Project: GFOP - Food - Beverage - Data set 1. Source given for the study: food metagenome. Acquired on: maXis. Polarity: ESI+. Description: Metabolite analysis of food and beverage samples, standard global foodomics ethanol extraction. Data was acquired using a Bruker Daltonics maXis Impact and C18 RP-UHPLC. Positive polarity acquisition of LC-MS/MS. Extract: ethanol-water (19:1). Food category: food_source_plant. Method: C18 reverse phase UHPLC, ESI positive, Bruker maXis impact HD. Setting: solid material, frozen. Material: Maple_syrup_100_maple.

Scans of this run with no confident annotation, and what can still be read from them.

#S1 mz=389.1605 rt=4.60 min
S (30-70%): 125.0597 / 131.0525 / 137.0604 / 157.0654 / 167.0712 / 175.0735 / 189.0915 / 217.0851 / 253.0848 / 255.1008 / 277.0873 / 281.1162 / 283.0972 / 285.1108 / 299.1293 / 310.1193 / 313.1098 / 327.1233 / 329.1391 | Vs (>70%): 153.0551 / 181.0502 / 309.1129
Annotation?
Ion C21H25O7+, likely [M+H]+ of C21H24O7; structure open. Estimated probability 0.74.
Annotated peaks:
- 329.1391 C19H21O5+ loss of C2H4O2
- 327.1233 C19H19O5+ loss of C2H6O2
- 313.1098 C18H17O5+ loss of C3H8O2
- 309.1129 C19H17O4+ loss of C2H8O3
- 299.1293 C18H19O4+ loss of C3H6O3
- 283.0972 C17H15O4+
- 277.0873 C18H13O3+
- 189.0915 C12H13O2+
- 181.0502 C9H9O4+
- 167.0712 C9H11O3+
- 157.0654 C11H9O+
- 153.0551 C8H9O3+
- 137.0604 C8H9O2+
- 125.0597 C7H9O2+
Chance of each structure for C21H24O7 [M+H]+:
- Trachelogenin, COc1cc(CC2(O)C(=O)OCC2Cc2ccc(OC)c(OC)c2)ccc1O, p=0.28
- Medioresil, COc1cc(C2OCC3C(c4cc(OC)c(O)c(OC)c4)OCC23)ccc1O, p=0.12
- COc1cc(C2Oc3c(OC)cc(C=CC(O)OC)cc3C2CO)ccc1O, p=0.07
- none of these, p=0.53

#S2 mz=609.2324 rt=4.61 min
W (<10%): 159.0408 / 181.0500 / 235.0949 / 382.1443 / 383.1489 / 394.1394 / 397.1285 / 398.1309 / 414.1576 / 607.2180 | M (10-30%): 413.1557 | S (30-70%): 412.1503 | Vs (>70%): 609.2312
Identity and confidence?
[M+Na]+ of C31H38O11; a weak lead is COc1cc(CC2COC(c3cc(OC)c(OC(CO)C(O)c4ccc(O)c(OC)c4)c(OC)c3)C2CO)ccc1O or something close to it. Estimated probability 0.50.
Annotated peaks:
- 609.2312 C31H38NaO11+ (precursor)
- 412.1503 C21H25NaO7+•
- 383.1489 C20H24NaO6+
- 235.0949 C11H16NaO4+
- 181.0500 C9H9O4+
Chance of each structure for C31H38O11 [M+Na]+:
- COc1cc(CC2COC(c3cc(OC)c(OC(CO)C(O)c4ccc(O)c(OC)c4)c(OC)c3)C2CO)ccc1O, p=0.24
- COc1cc(C(O)C(CO)Oc2c(OC)cc(C3Oc4c(OC)cc(CCCO)cc4C3CO)cc2OC)ccc1O, p=0.24
- none of these, p=0.52

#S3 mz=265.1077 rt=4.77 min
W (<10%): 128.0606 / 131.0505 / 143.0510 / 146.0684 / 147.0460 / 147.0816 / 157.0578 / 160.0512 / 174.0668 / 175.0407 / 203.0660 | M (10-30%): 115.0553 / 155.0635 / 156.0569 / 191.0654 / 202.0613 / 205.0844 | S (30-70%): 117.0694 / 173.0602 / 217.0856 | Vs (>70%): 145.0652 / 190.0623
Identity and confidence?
The ion is C14H17O5+. A better scan would help confirm this.

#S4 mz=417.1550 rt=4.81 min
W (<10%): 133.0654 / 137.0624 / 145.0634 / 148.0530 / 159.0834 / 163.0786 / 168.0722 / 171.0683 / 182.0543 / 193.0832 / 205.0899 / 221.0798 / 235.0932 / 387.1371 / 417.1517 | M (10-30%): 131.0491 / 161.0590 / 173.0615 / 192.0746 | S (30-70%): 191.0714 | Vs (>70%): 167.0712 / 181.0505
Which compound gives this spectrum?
Ion formula probably C22H25O8+. A better scan would help confirm this. Estimated probability 0.83.
Annotated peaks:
- 417.1517 C22H25O8+ (precursor)
- 191.0714 C11H11O3+
- 181.0505 C9H9O4+
- 173.0615 C11H9O2+
- 167.0712 C9H11O3+
- 133.0654 C9H9O+
- 131.0491 C9H7O+

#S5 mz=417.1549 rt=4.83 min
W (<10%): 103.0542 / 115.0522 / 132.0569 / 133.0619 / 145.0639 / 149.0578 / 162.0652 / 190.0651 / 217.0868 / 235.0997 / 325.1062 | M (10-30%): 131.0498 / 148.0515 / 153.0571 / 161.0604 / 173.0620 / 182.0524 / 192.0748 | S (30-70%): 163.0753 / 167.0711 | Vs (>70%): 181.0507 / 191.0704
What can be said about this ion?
Ion formula probably C22H25O8+. Estimated probability 0.84.
Annotated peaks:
- 217.0868 C13H13O3+
- 191.0704 C11H11O3+
- 181.0507 C9H9O4+
- 167.0711 C9H11O3+
- 163.0753 C10H11O2+
- 161.0604 C10H9O2+
- 131.0498 C9H7O+
- 103.0542 C8H7+

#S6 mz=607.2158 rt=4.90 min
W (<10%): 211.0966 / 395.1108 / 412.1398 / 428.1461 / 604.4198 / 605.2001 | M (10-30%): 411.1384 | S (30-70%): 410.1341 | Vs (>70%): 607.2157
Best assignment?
Ion C31H36NaO11+, likely [M+Na]+ of C31H36O11; structure open. Class: Furanoid lignans. Estimated probability 0.93.
Annotated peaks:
- 607.2157 C31H36NaO11+ (precursor)
- 410.1341 C21H23NaO7+•
- 395.1108 C20H20NaO7+
- 211.0966 C11H15O4+
Chance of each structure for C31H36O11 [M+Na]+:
- buddlenol B, COc1cc(C(O)C(CO)Oc2c(OC)cc(C3Oc4c(OC)cc(C=CCO)cc4C3CO)cc2OC)ccc1O, p=0.25
- Hedyotol C, COc1cc(C(O)C(CO)Oc2c(OC)cc(C3OCC4C(c5ccc(O)c(OC)c5)OCC34)cc2OC)ccc1O, p=0.23
- none of these, p=0.52

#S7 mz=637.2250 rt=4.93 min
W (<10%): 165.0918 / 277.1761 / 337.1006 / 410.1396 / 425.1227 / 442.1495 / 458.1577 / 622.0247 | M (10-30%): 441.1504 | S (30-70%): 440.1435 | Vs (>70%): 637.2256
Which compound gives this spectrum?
Ion C32H38NaO12+, likely [M+Na]+ of C32H38O12; structure open.

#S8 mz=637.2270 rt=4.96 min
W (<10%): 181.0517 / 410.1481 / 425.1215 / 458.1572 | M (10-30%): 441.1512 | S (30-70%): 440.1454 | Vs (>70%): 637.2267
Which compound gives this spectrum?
[M+Na]+ of C32H38O12; a weak lead is COc1ccc(C(O)C(CO)Oc2c(OC)cc(C3OCC4C(c5cc(OC)c(O)c(OC)c5)OCC34)cc2OC)cc1O or something close to it. Class: Furanoid lignans. Estimated probability 0.52.
Annotated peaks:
- 637.2267 C32H38NaO12+ (precursor)
- 440.1454 C22H25NaO8+•
- 425.1215 C21H22NaO8+
Chance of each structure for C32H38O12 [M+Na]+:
- buddlenol C, COc1cc(C(O)C(CO)Oc2c(OC)cc(C3OCC4C(c5cc(OC)c(O)c(OC)c5)OCC34)cc2OC)ccc1O, p=0.30
- COc1cc(C(O)C(OC)Oc2c(OC)cc(C3OCC4C(c5cc(OC)c(O)c(OC)c5)OCC34)cc2OC)ccc1O, p=0.11
- COc1cc(C2OCC3C(c4cc(OC)c(OC(CO)C(O)c5cccc(O)c5OC)c(OC)c4)OCC23)cc(OC)c1O, p=0.07
- COc1ccc(C(O)C(CO)Oc2c(OC)cc(C3OCC4C(c5cc(OC)c(O)c(OC)c5)OCC34)cc2OC)cc1O, p=0.07
- COc1cc(C(O)C(CO)Oc2c(OC)cc(C3OC(c4cc(OC)c(O)c(OC)c4)C4COCC34)cc2OC)ccc1O, p=0.03
- none of these, p=0.42

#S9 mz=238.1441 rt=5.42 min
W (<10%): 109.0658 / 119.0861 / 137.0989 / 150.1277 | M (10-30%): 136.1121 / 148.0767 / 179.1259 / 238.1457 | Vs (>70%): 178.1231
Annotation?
Ion C13H20NO3+, likely [M+H]+ of C13H19NO3; structure open. Estimated probability 0.86.
Annotated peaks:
- 238.1457 C13H20NO3+ (precursor)
- 178.1231 C11H16NO+ loss of C2H4O2
- 150.1277 C10H16N+ loss of C3H4O3
- 148.0767 C9H10NO+ loss of C4H10O2
- 136.1121 C9H14N+
- 119.0861 C9H11+
- 109.0658 C7H9O+

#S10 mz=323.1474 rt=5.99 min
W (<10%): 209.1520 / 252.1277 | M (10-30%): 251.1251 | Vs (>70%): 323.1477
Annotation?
Ion formula probably C15H24NaO6+. This ion alone may not settle the call.

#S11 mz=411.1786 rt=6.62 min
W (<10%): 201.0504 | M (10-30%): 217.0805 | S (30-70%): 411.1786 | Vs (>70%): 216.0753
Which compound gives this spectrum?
The ion is C22H28NaO6+. A better scan would help confirm this.

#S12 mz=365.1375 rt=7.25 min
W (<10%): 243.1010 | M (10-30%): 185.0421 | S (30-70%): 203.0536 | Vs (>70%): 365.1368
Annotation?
The ion is C20H22NaO5+. This ion alone may not settle the call.

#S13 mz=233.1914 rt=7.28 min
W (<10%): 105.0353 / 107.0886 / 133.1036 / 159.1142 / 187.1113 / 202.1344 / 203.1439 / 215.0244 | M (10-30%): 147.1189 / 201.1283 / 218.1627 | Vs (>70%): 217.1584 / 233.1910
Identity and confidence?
Ion formula probably C16H25O+. This spectrum alone may not be enough to confirm it.

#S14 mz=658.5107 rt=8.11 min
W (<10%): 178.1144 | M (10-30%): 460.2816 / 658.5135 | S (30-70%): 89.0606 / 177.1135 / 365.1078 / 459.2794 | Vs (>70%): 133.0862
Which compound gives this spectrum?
Ion formula probably C33H72NO11+. Estimated probability 0.78.
Annotated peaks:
- 658.5135 C33H72NO11+ (precursor)
- 177.1135 C8H17O4+
- 133.0862 C6H13O3+
- 89.0606 C4H9O2+
Chance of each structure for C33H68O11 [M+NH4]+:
- C13-Alcohol-10-ethoxylate, CCCCCCCCCCCCCOCCOCCOCCOCCOCCOCCOCCOCCOCCOCCO, p=0.19
- CCCCCCCCCCCC(C)OCCOCCOCCOCCOCCOCCOCCOCCOCCOCCO, p=0.06
- none of these, p=0.75

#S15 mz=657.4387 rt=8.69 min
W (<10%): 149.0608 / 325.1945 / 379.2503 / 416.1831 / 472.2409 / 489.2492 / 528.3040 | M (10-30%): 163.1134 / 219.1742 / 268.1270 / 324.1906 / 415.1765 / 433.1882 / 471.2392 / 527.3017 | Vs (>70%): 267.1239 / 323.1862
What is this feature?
[M+H]+ of C39H60O8; best candidate, uncertain: CC(C)(C)c1cc(CCC(=O)OCC(CO)(CO)COC(=O)CCc2cc(C(C)(C)C)c(O)c(C(C)(C)C)c2)cc(C(C)(C)C)c1O. Class: Benzene and substituted derivatives. Estimated probability 0.65.
Annotated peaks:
- 527.3017 C31H43O7+
- 489.2492 C27H37O8+
- 471.2392 C27H35O7+
- 433.1882 C23H29O8+
- 415.1765 C23H27O7+
- 379.2503 C22H35O5+
- 323.1862 C18H27O5+
- 267.1239 C14H19O5+
- 163.1134 C11H15O+
- 149.0608 C9H9O2+
Chance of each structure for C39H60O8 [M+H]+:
- CC(C)(C)c1cc(CCC(=O)OCC(CO)(CO)COC(=O)CCc2cc(C(C)(C)C)c(O)c(C(C)(C)C)c2)cc(C(C)(C)C)c1O, p=0.65
- CC(C)(C)c1cc(CCC(=O)OCC(C)(COC(=O)CCc2cc(C(C)(C)C)c(O)c(C(C)(C)C)c2)C(O)O)cc(C(C)(C)C)c1O, p=0.07
- none of these, p=0.28

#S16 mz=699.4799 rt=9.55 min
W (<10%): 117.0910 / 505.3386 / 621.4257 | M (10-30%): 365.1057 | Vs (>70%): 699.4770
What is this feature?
Ion formula probably C39H70O8P+. What was isolated is the M+2 isotope of that ion.

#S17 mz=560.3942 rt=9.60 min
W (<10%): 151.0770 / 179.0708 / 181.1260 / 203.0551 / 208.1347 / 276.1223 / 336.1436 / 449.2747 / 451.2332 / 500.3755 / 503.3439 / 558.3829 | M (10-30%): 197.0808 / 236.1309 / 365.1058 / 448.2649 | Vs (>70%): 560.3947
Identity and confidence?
Ion formula probably C31H55NNaO6+. A better scan would help confirm this.

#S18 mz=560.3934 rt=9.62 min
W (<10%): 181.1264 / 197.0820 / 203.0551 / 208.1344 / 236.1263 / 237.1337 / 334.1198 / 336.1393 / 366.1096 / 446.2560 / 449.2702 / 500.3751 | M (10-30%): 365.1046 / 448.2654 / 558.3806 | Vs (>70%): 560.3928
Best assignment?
Ion formula probably C31H55NNaO6+. A better scan would help confirm this.

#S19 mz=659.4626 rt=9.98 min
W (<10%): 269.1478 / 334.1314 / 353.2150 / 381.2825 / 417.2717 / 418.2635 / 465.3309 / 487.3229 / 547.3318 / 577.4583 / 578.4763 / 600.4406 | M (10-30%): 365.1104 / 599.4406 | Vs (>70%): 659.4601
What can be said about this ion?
Ion formula probably C36H64N2NaO7+. Estimated probability 0.61.
Annotated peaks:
- 659.4601 C36H64N2NaO7+ (precursor)
- 600.4406 C35H61NaO6+•
- 599.4406 C34H60N2NaO5+ loss of C2H4O2
- 465.3309 C24H46N2NaO5+
- 353.2150 C26H27N+•
- 334.1314 C17H20NO6+
- 269.1478 C11H22N2NaO4+

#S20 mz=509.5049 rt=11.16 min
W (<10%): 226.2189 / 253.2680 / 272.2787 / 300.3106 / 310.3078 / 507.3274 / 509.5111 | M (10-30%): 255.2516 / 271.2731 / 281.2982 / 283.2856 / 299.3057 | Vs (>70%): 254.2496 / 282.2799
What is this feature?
Candidate ion formulas, none certain: C32H65N2O2+ 0.37. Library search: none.

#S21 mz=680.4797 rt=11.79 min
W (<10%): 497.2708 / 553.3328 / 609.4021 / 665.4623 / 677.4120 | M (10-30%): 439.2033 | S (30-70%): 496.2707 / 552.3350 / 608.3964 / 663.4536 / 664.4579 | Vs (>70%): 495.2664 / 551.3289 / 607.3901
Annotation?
Ion formula probably C42H67NO4P+. A better scan would help confirm this.

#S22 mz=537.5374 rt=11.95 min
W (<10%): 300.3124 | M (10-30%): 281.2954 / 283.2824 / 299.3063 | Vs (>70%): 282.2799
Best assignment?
[M+H]+ of C34H68N2O2; a weak lead is N-[2-(hexadecanoylamino)ethyl]hexadecanamide, CCCCCCCCCCCCCCCC(=O)NCCNC(=O)CCCCCCCCCCCCCCC or something close to it. Class: Fatty Acyls. Estimated probability 0.68.
Annotated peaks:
- 299.3063 C18H39N2O+
- 282.2799 C18H36NO+
- 281.2954 C18H37N2+
Chance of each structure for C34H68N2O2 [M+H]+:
- N-[2-(hexadecanoylamino)ethyl]hexadecanamide, CCCCCCCCCCCCCCCC(=O)NCCNC(=O)CCCCCCCCCCCCCCC, p=0.68
- none of these, p=0.32
